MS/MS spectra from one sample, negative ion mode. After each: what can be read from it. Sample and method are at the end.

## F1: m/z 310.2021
50.176 27
70.729 24
71.791 28
98.025 100 C4H4NO2-
137.305 27
266.213 46 C16H28NO2- (CO2 lost)
Interpretation: Ion formula probably C17H28NO4-. Confidence 0.62. RT = 23.2 min Energy setting: 30.

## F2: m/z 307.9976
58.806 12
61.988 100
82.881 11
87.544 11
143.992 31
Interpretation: Probably not a sample metabolite as such: salt cluster ion, C6H9NO9Na3-. Confidence 0.95. RT = 23.3 min Energy setting: 30.

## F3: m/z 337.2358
59.014 18 C2H3O2-
60.283 11
65.249 10
183.563 10
255.232 100 C16H31O2- (C4H2O2 lost)
255.259 10
273.560 9
Interpretation: Ion formula probably C20H33O4-. Confidence 0.54. RT = 23.2 min Energy setting: 30.

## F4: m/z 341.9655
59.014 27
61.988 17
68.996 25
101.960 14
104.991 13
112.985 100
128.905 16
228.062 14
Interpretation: Reads as inorganic or metal-containing ion. This scan alone may not settle the call. Confidence 0.78. The spectrum may be mixed. RT = 23.2 min Energy setting: 30.

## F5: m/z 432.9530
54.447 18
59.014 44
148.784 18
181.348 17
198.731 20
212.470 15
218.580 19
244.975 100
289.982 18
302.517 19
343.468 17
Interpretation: Reads as inorganic or metal-containing ion. This scan alone may not settle the call. Confidence 0.78. RT = 23.3 min Energy setting: 30.

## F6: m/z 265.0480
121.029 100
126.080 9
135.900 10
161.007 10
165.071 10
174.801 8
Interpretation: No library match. Tentative formulas, best first: C9H14O7P- (score 0.37, explains 40%). RT = 23.2 min Energy setting: 30.

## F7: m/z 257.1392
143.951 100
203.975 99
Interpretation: Ion formula probably C13H21O5-. This scan alone may not settle the call. The spectrum may be mixed. RT = 23.3 min Energy setting: 30.

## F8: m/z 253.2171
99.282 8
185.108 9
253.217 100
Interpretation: Ion formula C16H29O2-; adduct and structure open. This scan alone may not settle the call. RT = 23.3 min Energy setting: 30.

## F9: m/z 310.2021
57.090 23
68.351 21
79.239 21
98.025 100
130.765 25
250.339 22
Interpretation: Ion formula probably C17H28NO4-. This scan alone may not settle the call. Much of the strong signal is not assigned to this ion. RT = 23.3 min Energy setting: 30.

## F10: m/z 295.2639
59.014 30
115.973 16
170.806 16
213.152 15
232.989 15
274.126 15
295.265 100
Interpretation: Ion formula probably C19H35O2-. This scan alone may not settle the call. RT = 23.3 min Energy setting: 30.

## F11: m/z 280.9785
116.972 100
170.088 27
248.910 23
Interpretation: Probably not a sample metabolite as such: salt cluster ion, C6H9O6ClNa3-. This scan alone may not settle the call. Confidence 0.93. The spectrum may be mixed. RT = 23.2 min Energy setting: 30.

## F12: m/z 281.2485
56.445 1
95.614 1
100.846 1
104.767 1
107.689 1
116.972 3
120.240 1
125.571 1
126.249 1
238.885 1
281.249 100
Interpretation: Ion formula probably C18H33O2-. This scan alone may not settle the call. RT = 23.3 min Energy setting: 30.

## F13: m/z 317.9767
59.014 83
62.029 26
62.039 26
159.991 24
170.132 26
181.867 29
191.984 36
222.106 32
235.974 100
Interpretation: Probably not a sample metabolite as such: salt cluster ion, C6H11NO8PNaK-. This scan alone may not settle the call. Confidence 0.93. RT = 23.2 min Energy setting: 30.

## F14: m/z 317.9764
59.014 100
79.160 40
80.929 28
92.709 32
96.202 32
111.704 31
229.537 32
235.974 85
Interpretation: Probably not a sample metabolite as such: salt cluster ion, C6H11NO8PNaK-. This scan alone may not settle the call. Confidence 0.93. RT = 23.3 min Energy setting: 30.

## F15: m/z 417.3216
52.764 10
59.014 100 C2H3O2-
72.551 11
78.837 12
110.535 11
378.664 10
Interpretation: Ion formula C23H45O6-; adduct and structure open. This scan alone may not settle the call. Confidence 0.94. RT = 23.3 min Energy setting: 30.

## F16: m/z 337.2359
59.014 14 C2H3O2-
83.529 9
96.018 8
124.329 8
147.432 7
255.233 100 C16H31O2- (C2H3NaO2 lost)
Interpretation: Ion formula probably C18H34NaO4-. This ion alone may not settle the call. Confidence 0.78. RT = 23.3 min Energy setting: 30.

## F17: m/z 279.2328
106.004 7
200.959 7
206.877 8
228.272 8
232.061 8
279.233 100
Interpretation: Ion formula C18H31O2-; adduct and structure open. This scan alone may not settle the call. RT = 23.3 min Energy setting: 30.

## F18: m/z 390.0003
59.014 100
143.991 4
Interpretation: Probably not a sample metabolite as such: salt cluster ion, C8H12NO11Na4-. Confidence 0.97. The spectrum may be mixed. RT = 23.2 min Energy setting: 30.

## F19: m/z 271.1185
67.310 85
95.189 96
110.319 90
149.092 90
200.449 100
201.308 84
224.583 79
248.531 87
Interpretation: Ion formula probably C13H19O6-. This scan alone may not settle the call. Much of the strong signal is not assigned to this ion. The spectrum may be mixed. RT = 23.3 min Energy setting: 30.

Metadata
Acquired on: Thermo Orbitrap ID-X Tribrid
Run type: pooled QC
Method: negative mode lipidomics, C18
Sample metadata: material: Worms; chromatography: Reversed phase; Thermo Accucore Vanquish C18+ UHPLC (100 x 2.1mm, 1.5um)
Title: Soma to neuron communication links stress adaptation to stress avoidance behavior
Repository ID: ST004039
